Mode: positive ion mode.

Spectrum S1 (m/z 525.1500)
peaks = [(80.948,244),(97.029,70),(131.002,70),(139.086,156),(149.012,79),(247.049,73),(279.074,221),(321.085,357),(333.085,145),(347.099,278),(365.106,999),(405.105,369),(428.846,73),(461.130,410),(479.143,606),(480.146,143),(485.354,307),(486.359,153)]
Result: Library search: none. No confident formula. By mass alone: 97.029 C5H5O2+. Retention 3.3 min.

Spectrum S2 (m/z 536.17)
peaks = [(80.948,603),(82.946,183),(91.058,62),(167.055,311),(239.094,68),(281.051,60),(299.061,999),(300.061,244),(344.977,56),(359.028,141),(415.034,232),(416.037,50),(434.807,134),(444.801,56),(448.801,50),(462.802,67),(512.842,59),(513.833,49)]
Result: Likely siloxane background ion. (p = 0.95). Retention 3.4 min.

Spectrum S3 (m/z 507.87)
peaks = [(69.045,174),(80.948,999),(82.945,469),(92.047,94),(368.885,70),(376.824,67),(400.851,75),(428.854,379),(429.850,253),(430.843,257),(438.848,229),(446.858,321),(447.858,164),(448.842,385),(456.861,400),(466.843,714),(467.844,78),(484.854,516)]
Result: Likely inorganic or metal-containing ion. (p = 0.80). Retention 3.4 min.

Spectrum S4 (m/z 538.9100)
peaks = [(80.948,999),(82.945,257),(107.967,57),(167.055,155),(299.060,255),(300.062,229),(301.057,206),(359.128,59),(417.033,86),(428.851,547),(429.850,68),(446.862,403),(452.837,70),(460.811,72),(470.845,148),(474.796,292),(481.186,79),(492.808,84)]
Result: Likely inorganic or metal-containing ion. (p = 0.80). Retention 3.4 min.

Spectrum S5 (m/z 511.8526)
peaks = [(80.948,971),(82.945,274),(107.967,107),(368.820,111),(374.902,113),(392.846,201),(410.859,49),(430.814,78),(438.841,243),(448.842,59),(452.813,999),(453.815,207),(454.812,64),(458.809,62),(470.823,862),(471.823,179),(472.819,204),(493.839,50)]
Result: Likely inorganic or metal-containing ion. (p = 0.80). Retention 3.4 min.

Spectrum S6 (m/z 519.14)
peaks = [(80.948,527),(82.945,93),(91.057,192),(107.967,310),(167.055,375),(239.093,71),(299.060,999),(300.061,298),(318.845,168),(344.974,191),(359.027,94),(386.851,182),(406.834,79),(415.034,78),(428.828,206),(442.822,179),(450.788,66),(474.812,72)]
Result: Likely siloxane background ion. (p = 0.95). Retention 3.4 min.

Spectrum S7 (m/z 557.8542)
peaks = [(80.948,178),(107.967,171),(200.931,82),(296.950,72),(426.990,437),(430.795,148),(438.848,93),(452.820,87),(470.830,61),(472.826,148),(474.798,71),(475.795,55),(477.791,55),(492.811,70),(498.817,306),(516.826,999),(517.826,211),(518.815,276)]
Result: Likely inorganic or metal-containing ion. This scan alone may not settle the call. (p = 0.78). Retention 3.4 min.

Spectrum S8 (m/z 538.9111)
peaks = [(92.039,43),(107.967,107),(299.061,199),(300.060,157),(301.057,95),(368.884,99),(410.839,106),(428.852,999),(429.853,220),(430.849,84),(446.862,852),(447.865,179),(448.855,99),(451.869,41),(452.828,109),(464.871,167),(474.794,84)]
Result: Likely inorganic or metal-containing ion. (p = 0.80). Retention 3.5 min.

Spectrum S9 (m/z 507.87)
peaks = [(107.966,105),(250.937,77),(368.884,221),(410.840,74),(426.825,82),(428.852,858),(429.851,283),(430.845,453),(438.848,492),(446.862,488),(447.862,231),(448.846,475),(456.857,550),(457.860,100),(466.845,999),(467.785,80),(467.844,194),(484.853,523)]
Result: Likely inorganic or metal-containing ion. (p = 0.80). Retention 3.5 min.

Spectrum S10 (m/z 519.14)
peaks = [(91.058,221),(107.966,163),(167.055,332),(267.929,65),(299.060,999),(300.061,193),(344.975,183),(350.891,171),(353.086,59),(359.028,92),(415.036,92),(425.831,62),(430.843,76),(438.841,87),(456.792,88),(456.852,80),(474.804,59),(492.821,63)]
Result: Likely siloxane background ion. (p = 0.95). Retention 3.6 min.

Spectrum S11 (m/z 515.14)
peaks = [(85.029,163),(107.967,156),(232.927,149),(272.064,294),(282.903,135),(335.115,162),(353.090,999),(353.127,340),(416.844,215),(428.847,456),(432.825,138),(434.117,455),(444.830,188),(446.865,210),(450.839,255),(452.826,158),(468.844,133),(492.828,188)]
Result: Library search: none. No confident formula. By mass alone: 85.029 C4H5O2+. Retention 3.6 min.

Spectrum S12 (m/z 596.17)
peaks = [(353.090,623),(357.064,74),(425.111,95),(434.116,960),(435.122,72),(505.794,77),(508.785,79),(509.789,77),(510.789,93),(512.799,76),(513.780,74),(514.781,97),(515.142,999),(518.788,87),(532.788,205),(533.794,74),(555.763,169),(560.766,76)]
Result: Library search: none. No confident formula. Retention 3.6 min.

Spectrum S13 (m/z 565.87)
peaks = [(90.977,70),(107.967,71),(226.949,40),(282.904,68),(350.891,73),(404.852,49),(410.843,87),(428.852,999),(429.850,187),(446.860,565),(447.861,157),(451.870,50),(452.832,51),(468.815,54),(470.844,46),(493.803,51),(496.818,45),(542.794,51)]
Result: Likely inorganic or metal-containing ion. (p = 0.80). Retention 3.6 min.

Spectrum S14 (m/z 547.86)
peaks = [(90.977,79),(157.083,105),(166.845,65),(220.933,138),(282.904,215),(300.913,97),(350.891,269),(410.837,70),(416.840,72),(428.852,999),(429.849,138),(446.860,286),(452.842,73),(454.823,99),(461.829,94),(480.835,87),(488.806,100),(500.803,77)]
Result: Likely inorganic or metal-containing ion. (p = 0.80). Retention 3.6 min.

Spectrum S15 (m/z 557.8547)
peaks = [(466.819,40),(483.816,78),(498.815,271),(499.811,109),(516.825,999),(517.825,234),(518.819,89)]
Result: Likely inorganic or metal-containing ion. (p = 0.80). Retention 3.6 min.

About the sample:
Organism: Nostoc punctiforme
Mass spectrometer: Q Exactive
Preparation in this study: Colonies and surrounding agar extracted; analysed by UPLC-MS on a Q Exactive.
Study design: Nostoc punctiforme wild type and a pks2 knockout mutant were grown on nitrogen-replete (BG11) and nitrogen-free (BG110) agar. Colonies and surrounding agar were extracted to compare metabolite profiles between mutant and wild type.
Strain: ATCC 29133 (PCC 73102)
Genotype: wild type
Extract: colony and surrounding agar
Dataset: Nostoc punctiforme ATCC 29133
MassIVE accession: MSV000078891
